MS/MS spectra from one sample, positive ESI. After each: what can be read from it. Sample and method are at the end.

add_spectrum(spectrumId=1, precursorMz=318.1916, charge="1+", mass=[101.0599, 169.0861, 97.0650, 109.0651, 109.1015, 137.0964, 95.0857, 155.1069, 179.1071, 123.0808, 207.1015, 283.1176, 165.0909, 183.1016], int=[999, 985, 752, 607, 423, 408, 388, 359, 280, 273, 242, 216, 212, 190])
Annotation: Main product ions: 169.0861 C9H13O3+, 101.0599 C5H9O2+. Ion C15H28NO6+, likely [M+NH4]+ of C15H24O6; structure open. Eluted at 261 s.

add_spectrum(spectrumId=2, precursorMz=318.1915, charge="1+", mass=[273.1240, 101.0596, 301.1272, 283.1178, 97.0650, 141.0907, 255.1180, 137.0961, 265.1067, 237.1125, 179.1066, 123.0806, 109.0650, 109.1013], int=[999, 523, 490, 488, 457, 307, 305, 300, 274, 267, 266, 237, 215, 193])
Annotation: Tentative composition C15H28NO6+. This ion alone may not settle the call. Eluted at 236 s.

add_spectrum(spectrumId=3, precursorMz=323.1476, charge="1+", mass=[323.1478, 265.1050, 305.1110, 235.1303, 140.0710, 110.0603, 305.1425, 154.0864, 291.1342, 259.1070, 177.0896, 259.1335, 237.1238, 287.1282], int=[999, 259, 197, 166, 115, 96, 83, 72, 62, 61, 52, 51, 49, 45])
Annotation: Precursor loses C6H10O4 to 177.0896. Tentative composition C15H24NaO6+. A better scan would help confirm this. Eluted at 259 s.

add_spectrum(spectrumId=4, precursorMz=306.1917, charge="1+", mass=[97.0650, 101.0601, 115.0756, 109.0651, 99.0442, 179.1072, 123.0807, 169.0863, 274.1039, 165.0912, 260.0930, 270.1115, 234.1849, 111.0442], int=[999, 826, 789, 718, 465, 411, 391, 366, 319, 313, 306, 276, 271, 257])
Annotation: Tentative composition C14H28NO6+. A better scan would help confirm this. Eluted at 253 s.

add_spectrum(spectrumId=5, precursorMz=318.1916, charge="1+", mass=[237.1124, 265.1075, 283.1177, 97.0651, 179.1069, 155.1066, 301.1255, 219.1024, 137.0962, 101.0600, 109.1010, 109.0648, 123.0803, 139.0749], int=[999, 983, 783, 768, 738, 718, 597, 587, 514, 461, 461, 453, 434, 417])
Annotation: Tentative composition C15H28NO6+. The call may need more than this one scan. Eluted at 231 s.

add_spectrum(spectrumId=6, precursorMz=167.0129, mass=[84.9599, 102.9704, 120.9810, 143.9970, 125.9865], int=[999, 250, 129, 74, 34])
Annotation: Likely inorganic or metal-containing ion. Eluted at 247 s.

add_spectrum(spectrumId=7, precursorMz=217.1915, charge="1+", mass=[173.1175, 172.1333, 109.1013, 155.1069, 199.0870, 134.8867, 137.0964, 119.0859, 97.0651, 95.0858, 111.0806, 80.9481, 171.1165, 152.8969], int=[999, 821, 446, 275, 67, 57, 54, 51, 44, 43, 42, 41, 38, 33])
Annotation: Precursor loses C2H7N to 172.1333. By mass alone: 172.1333 C9H18NO2+, 109.1013 C8H13+. Formula: undetermined. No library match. Eluted at 260 s.

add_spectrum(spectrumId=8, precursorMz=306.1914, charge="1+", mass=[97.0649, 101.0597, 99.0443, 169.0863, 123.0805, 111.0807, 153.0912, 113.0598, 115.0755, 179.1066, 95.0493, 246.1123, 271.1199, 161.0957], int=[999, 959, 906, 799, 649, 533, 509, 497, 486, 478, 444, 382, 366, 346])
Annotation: Tentative composition C14H28NO6+. Eluted at 259 s.

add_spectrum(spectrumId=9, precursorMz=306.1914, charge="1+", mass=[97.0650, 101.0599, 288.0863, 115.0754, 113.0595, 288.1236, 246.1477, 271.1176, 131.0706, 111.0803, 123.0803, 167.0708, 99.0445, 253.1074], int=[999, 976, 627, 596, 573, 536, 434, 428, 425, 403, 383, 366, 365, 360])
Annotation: Fragments: 115.0754 C6H11O2+, 101.0599 C5H9O2+, 97.0650 C6H9O+. Tentative composition C14H28NO6+. Eluted at 243 s.

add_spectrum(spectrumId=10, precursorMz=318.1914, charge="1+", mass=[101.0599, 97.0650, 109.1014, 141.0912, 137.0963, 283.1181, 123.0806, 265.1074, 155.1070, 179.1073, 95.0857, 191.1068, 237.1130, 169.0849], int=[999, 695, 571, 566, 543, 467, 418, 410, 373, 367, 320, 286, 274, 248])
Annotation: Tentative composition C15H28NO6+. Eluted at 243 s.

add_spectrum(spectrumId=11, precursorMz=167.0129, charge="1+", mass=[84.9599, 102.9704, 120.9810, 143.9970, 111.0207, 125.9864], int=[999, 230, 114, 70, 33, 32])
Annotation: Likely inorganic or metal-containing ion. Eluted at 281 s.

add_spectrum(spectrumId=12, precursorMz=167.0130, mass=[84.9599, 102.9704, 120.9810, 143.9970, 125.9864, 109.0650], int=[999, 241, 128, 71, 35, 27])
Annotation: Likely inorganic or metal-containing ion. Eluted at 258 s.

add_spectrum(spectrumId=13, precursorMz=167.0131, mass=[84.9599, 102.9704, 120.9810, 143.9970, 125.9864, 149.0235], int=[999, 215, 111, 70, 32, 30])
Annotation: Likely inorganic or metal-containing ion. Eluted at 203 s.

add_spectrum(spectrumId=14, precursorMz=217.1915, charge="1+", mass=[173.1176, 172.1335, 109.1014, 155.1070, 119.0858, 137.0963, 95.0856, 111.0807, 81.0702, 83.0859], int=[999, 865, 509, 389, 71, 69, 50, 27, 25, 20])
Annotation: The ion at 109.1014 would be the monomer if this is a proton-bound dimer. Precursor loses C2H7N to 172.1335. By mass alone: 172.1335 C9H18NO2+, 109.1014 C8H13+, 95.0856 C7H11+. Formula: undetermined. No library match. Eluted at 254 s.

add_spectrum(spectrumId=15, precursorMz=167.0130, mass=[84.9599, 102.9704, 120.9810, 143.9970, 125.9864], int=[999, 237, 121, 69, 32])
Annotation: Likely inorganic or metal-containing ion. Eluted at 264 s.

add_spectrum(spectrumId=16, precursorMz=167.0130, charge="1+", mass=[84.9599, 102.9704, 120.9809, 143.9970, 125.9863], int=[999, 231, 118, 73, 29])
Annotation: Likely inorganic or metal-containing ion. Eluted at 242 s.

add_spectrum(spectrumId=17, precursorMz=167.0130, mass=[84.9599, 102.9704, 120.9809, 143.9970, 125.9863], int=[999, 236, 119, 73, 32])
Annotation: Likely inorganic or metal-containing ion. Eluted at 270 s.

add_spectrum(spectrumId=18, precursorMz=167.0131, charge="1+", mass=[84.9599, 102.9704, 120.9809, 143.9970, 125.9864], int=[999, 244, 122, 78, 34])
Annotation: Likely inorganic or metal-containing ion. Eluted at 215 s.

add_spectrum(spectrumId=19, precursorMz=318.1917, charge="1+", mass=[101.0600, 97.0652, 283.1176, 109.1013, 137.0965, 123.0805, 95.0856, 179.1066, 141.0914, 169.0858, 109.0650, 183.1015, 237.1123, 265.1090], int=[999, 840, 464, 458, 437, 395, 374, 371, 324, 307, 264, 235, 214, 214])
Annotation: Ion C15H28NO6+, likely [M+NH4]+ of C15H24O6; structure open. A better scan would help confirm this. Eluted at 249 s.

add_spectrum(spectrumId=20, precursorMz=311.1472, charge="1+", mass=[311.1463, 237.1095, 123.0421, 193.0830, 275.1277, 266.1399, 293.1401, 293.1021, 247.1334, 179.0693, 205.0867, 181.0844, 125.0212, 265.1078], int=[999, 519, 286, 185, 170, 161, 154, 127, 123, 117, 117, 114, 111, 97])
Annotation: Tentative composition C14H24NaO6+. Eluted at 277 s.

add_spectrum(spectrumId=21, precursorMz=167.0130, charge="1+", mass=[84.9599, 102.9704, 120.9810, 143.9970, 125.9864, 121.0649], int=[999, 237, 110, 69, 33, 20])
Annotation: Likely inorganic or metal-containing ion. Eluted at 209 s.

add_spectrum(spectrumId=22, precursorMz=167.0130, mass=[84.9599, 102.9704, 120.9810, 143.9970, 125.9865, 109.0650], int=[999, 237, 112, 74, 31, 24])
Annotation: Likely inorganic or metal-containing ion. Eluted at 236 s.

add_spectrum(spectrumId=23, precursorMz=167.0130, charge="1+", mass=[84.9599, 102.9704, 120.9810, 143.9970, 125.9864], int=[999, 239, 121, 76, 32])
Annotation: Likely inorganic or metal-containing ion. Eluted at 231 s.

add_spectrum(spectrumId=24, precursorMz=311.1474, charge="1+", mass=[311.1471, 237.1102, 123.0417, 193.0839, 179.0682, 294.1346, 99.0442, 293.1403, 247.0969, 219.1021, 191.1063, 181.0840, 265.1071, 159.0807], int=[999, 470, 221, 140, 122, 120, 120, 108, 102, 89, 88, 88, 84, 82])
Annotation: Tentative composition C14H24NaO6+. A better scan would help confirm this. Eluted at 265 s.

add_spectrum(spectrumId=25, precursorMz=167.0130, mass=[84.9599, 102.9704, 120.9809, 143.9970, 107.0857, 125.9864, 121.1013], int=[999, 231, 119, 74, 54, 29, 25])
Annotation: Likely inorganic or metal-containing ion. Eluted at 275 s.

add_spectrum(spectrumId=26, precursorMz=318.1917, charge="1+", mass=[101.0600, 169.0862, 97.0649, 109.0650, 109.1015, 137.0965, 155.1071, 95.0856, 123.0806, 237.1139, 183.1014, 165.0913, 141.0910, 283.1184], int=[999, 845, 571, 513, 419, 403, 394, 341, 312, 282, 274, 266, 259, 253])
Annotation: Fragment formulas: 169.0862 C9H13O3+, 101.0600 C5H9O2+, 97.0649 C6H9O+. Ion C15H28NO6+, likely [M+NH4]+ of C15H24O6; structure open. Eluted at 255 s.

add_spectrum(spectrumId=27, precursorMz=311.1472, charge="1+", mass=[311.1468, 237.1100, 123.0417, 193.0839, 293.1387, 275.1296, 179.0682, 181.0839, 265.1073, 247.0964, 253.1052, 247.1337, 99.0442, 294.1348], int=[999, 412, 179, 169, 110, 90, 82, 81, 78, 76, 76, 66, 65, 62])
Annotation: Tentative composition C14H24NaO6+. Eluted at 271 s.

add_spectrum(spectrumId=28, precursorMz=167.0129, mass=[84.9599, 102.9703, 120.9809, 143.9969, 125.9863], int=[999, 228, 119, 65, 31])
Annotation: Likely inorganic or metal-containing ion. Eluted at 225 s.

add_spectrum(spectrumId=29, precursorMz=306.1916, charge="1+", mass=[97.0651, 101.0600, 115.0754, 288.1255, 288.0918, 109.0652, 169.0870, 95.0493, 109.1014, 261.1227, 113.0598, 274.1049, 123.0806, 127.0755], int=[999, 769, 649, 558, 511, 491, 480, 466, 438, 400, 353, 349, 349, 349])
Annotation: Tentative composition C14H28NO6+. Eluted at 248 s.

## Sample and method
Source given for the study: environmental samples
Instrument: Q Exactive
Study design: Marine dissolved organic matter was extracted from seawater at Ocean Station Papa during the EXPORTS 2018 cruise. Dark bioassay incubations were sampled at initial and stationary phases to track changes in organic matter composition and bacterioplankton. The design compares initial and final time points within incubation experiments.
Run details: extract: PPL solid-phase extraction, methanol eluate; time: initial; material: seawater dissolved organic matter extract; setting: dark incubation experiment
Project: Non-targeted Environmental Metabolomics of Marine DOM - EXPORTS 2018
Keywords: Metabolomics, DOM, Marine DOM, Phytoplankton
